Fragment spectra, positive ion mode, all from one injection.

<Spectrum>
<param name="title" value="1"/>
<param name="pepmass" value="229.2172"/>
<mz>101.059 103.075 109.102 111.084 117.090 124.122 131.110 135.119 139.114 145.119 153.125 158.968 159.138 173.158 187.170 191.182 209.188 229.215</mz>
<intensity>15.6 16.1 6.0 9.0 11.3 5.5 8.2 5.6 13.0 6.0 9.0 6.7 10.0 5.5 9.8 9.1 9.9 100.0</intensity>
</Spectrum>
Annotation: Ion formula C14H29O2+; adduct and structure open. Retention time: 279 s.

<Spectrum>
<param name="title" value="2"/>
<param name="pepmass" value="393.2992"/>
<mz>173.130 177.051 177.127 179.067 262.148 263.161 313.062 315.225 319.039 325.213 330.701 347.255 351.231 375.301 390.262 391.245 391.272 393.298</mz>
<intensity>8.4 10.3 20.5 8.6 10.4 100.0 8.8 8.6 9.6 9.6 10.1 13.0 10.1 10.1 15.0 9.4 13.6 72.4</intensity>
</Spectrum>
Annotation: Tentative composition C24H41O4+. Estimated probability 0.58. Retention time: 296 s.
Peaks: 393.298 C24H41O4+ (precursor); 347.255 C22H35O3+; 263.161 C16H23O3+; 177.127 C12H17O+

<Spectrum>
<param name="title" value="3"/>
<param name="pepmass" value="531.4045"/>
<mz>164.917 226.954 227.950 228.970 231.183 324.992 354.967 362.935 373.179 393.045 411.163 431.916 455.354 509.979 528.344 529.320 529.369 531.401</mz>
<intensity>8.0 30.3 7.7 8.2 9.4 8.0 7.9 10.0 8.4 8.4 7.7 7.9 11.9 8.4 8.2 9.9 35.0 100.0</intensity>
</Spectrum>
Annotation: Tentative composition C33H55O5+. Retention time: 442 s.

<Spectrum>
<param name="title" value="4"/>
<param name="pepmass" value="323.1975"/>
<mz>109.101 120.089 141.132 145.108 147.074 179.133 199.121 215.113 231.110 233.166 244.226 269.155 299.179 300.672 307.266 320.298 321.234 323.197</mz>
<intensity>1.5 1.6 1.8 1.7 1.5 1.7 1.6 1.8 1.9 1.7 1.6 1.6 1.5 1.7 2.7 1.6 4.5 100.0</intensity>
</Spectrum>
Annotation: Tentative composition C20H28NaO2+. Another ion of the same compound would help confirm this. Retention time: 275 s.

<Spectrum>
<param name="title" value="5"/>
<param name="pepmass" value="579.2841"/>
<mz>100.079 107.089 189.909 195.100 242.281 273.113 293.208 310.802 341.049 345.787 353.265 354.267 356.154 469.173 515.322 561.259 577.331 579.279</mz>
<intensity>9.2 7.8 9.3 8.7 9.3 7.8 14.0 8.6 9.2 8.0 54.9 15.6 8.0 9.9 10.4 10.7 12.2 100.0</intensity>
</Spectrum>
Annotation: Ion C25H48NaO11S+, likely [M+Na]+ of C25H48O11S; structure open. Class: Glycerolipids. Another ion of the same compound would help confirm this. Estimated probability 0.90. Retention time: 240 s.
Peaks: 579.279 C25H48NaO11S+ (precursor); 515.322 C25H48NaO9+; 341.049 C9H18NaO10S+

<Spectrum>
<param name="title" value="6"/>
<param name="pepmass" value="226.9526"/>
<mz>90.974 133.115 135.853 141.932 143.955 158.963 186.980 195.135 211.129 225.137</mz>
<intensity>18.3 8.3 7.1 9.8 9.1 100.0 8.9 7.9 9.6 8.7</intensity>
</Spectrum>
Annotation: Likely inorganic or metal-containing ion. Estimated probability 0.80. Retention time: 726 s.

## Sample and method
Organism: Cyanobacteria
Acquired on: maXis
Preparation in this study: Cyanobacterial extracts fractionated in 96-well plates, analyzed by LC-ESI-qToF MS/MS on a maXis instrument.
Method: LC-ESI-qToF MS/MS, maXis
Project: Cyanobacteria
Repository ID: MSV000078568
